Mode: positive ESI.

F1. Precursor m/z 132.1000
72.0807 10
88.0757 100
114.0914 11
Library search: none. Formula: undetermined. Fragments with one fitting formula: 88.0757 C4H10NO+, 72.0807 C4H10N+. RT = 58.2 min

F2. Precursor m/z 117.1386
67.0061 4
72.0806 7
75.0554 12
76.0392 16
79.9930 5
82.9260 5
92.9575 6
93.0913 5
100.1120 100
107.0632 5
Best ion formula, uncertain: C6H17N2+. The call may need more than this one scan. RT = 63.1 min.
Chance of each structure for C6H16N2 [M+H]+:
  1,6-Hexanediamine, NCCCCCCN, p=0.19
  other, p=0.81

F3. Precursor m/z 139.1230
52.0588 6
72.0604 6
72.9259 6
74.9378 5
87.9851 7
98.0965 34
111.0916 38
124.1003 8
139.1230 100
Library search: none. Candidate ion formulas, none certain: C8H15N2+, score 0.53. Top candidate: [M+H]+ of C8H14N2. If C8H15N2+: main product ions: 111.0916 C6H11N2+, 98.0965 C6H12N+. Mass differences fit C2H4 to 111.0916. RT = 62.0 min

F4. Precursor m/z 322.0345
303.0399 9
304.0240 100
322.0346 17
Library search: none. Candidate ion formulas, none certain: C12H13NNaO6S+, score 0.10; C9H12N3O8S+, score 0.09. Mass differences fit H2O to 304.0240. RT = 61.7 min

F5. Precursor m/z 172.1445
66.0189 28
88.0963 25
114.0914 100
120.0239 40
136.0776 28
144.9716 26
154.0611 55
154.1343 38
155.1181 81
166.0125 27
Main product ions: 155.1181 C8H15N2O+, 114.0914 C6H12NO+. Ion C8H18N3O+, likely [M+H]+ of C8H17N3O; structure open. RT = 57.3 min

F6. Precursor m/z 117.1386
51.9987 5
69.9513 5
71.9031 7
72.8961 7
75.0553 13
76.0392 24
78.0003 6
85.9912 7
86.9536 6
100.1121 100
Best ion formula, uncertain: C6H17N2+. The call may need more than this one scan. RT = 57.8 min.
Chance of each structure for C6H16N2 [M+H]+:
  1,6-Hexanediamine, NCCCCCCN, p=0.19
  other, p=0.81

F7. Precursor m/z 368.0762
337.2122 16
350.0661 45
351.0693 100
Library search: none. Candidate ion formulas, none certain: C14H19KNO8+, score 0.10. Mass differences fit H2O to 350.0661. RT = 59.4 min

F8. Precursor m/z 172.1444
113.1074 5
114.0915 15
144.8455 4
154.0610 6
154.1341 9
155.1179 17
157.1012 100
Main product ions: 155.1179 C8H15N2O+, 154.1341 C8H16N3+, 114.0915 C6H12NO+, 113.1074 C6H13N2+. Ion C8H18N3O+, likely [M+H]+ of C8H17N3O; structure open. Some main peaks are unassigned, so the spectrum may be mixed. RT = 63.3 min

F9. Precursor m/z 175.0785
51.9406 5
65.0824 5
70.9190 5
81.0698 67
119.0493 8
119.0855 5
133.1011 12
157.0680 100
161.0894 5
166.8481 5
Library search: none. Candidate ion formulas, none certain: C8H15O2S+, score 0.46. Mass differences fit H2O to 157.0680. Fragments with one fitting formula: 81.0698 C6H9+. RT = 56.9 min

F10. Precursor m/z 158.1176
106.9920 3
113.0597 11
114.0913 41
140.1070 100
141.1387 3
Main product ions: 140.1070 C8H14NO+, 114.0913 C6H12NO+, 113.0597 C6H9O2+. Ion C8H16NO2+, likely [M+H]+ of C8H15NO2; structure open. RT = 60.0 min

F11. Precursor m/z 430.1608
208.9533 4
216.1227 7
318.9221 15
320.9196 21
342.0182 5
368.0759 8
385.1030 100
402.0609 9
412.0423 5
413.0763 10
Main product ions: 385.1030 C19H17N2O7+, 216.1227 C10H18NO4+. Best ion formula, uncertain: C21H24N3O7+. RT = 60.1 min.
Chance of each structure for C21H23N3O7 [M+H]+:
  Amicycline, CN(C)C1C(=O)C(C(N)=O)=C(O)C2(O)C(=O)C3=C(O)c4c(ccc(N)c4O)CC3CC12, p=0.38
  other, p=0.62

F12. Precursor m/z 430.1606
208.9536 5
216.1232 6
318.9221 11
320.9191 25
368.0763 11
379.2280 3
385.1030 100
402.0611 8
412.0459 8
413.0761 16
Fragment formulas: 385.1030 C19H17N2O7+, 216.1232 C10H18NO4+. Best ion formula, uncertain: C21H24N3O7+. RT = 59.5 min.
Chance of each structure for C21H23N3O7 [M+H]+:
  Amicycline, CN(C)C1C(=O)C(C(N)=O)=C(O)C2(O)C(=O)C3=C(O)c4c(ccc(N)c4O)CC3CC12, p=0.38
  other, p=0.62

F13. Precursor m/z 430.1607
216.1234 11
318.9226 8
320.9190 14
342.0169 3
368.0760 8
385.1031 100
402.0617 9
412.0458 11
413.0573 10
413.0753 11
Peaks explained: 385.1031 C19H17N2O7+, 216.1234 C10H18NO4+. Best ion formula, uncertain: C21H24N3O7+. RT = 57.7 min.
Chance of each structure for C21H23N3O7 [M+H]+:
  Amicycline, CN(C)C1C(=O)C(C(N)=O)=C(O)C2(O)C(=O)C3=C(O)c4c(ccc(N)c4O)CC3CC12, p=0.38
  other, p=0.62

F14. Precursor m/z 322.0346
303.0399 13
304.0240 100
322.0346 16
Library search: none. Candidate ion formulas, none certain: C12H13NNaO6S+, score 0.11. Mass differences fit H2O to 304.0240. RT = 63.5 min

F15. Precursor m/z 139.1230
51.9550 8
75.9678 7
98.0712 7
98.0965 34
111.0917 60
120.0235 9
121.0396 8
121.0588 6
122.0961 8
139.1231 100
Assigned ions: 122.0961 C8H12N+, 111.0917 C6H11N2+, 98.0965 C6H12N+. Best ion formula, uncertain: C8H15N2+. RT = 62.6 min

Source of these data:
Source given for the study: environmental samples
Instrument: LTQ Orbitrap Velos Pro
Preparation in this study: Filtered stream water, nano-HPLC on in-house C18 column (ACN/water/formic acid gradient), LTQ Orbitrap Velos Pro, positive ESI, data-dependent top 5 CID MS2.
Health: hydraulic fracturing impacted
Microcosm type: biotic
Setting: Alex Branch stream
Time: day 28
Treatment: DBNPA biocide
Material: stream water
Study: The impacts of the biocide 2-2-dibromo-3-nitrilopropionamide on microbial community structure and degradation potential in streams impacted by hydraulic fracturing activity
